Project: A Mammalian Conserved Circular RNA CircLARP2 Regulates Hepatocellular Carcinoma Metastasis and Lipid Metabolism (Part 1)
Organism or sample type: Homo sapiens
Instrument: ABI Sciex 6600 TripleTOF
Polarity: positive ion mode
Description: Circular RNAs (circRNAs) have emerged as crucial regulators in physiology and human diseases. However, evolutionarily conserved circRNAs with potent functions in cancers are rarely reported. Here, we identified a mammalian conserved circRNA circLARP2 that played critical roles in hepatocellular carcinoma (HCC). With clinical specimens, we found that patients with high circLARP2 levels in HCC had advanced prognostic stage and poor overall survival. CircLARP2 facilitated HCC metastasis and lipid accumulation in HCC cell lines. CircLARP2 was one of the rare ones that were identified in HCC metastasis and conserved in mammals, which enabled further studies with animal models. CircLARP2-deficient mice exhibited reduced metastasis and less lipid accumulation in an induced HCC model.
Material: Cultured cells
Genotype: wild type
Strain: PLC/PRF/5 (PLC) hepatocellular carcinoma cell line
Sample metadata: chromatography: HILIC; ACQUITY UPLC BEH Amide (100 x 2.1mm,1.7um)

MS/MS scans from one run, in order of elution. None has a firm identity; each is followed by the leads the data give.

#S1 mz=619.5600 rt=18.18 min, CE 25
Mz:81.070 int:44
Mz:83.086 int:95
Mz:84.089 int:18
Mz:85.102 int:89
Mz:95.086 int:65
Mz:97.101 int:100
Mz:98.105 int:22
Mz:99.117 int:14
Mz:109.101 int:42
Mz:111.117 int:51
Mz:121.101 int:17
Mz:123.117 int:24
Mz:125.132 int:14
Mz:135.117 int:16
Fragments with one fitting formula: 135.117 C10H15+, 125.132 C9H17+, 123.117 C9H15+, 121.101 C9H13+, 111.117 C8H15+, 109.101 C8H13+, 99.117 C7H15+, 97.101 C7H13+, 95.086 C7H11+, 85.102 C6H13+, 83.086 C6H11+, 81.070 C6H9+. Ranked ion formulas (unconfirmed): C35H75N2O6+, score 0.23. The spectrum may be mixed.

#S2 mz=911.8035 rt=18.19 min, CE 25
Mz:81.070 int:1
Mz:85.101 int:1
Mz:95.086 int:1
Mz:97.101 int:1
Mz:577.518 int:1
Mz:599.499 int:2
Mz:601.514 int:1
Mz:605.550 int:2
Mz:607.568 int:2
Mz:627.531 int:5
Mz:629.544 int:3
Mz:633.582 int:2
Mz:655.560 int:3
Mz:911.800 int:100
Ion C57H108NaO6+, likely [M+Na]+ of C57H108O6; structure open. (p = 0.75).
Peaks: 81.070 C6H9+; 85.101 C6H13+; 95.086 C7H11+; 97.101 C7H13+; 599.499 C37H68NaO4+; 607.568 C39H75O4+; 627.531 C39H72NaO4+; 633.582 C41H77O4+; 911.800 C57H108NaO6+ (precursor)

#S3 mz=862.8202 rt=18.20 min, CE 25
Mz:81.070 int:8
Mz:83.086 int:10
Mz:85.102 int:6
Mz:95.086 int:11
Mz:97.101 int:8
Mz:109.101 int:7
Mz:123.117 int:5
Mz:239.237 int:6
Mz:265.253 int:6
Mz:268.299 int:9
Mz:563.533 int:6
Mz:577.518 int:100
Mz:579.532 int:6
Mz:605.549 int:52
Tentative composition C55H108NO5+.
Peaks: 81.070 C6H9+; 83.086 C6H11+; 85.102 C6H13+; 95.086 C7H11+; 97.101 C7H13+; 109.101 C8H13+; 123.117 C9H15+; 239.237 C16H31O+; 265.253 C18H33O+; 268.299 C18H38N+; 577.518 C37H69O4+; 605.549 C39H73O4+

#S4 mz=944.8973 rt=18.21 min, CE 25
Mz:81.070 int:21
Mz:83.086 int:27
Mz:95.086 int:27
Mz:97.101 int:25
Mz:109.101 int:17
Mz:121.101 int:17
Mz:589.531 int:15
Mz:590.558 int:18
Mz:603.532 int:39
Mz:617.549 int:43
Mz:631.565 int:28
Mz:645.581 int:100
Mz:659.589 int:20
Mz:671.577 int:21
Tentative composition C61H118NO5+.
Peaks: 81.070 C6H9+; 83.086 C6H11+; 95.086 C7H11+; 97.101 C7H13+; 109.101 C8H13+; 121.101 C9H13+; 617.549 C40H73O4+; 631.565 C41H75O4+; 645.581 C42H77O4+

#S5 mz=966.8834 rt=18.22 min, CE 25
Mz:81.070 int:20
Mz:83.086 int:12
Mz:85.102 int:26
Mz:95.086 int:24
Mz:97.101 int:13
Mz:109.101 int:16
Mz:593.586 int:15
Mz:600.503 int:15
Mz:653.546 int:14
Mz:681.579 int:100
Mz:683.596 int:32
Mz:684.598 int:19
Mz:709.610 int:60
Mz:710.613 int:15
Tentative composition C63H116NO5+. This ion alone may not settle the call.

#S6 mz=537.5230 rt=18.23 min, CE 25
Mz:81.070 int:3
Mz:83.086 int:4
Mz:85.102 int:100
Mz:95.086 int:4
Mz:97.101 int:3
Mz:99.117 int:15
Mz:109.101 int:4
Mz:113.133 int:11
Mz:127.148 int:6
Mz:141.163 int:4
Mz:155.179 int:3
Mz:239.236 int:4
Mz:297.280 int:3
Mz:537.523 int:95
Ranked ion formulas (unconfirmed): C35H69O3+, score 0.89. Top candidate: [M+H]+ of C35H68O3. Assuming C35H69O3+: fragment formulas: 141.163 C10H21+, 127.148 C9H19+, 113.133 C8H17+, 99.117 C7H15+, 95.086 C7H11+, 85.102 C6H13+, 83.086 C6H11+.

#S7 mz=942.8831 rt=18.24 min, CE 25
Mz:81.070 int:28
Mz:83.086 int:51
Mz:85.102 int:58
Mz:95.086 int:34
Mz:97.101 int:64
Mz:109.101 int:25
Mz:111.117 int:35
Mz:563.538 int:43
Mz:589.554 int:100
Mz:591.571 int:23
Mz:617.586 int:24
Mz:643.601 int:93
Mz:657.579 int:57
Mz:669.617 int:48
Ion C61H116NO5+, likely [M+NH4]+ of C61H112O5; structure open. (p = 0.77).
Peaks: 81.070 C6H9+; 83.086 C6H11+; 85.102 C6H13+; 95.086 C7H11+; 97.101 C7H13+; 109.101 C8H13+; 111.117 C8H15+; 589.554 C39H73O3+; 591.571 C39H75O3+; 617.586 C41H77O3+; 643.601 C43H79O3+; 669.617 C45H81O3+

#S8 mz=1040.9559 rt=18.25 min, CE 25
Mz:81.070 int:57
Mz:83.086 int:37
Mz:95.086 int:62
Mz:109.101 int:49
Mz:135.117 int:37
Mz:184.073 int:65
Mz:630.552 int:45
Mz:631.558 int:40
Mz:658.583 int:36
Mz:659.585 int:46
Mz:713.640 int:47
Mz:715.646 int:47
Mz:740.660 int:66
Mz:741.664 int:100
Fragments with one fitting formula: 135.117 C10H15+, 109.101 C8H13+, 95.086 C7H11+, 83.086 C6H11+, 81.070 C6H9+.
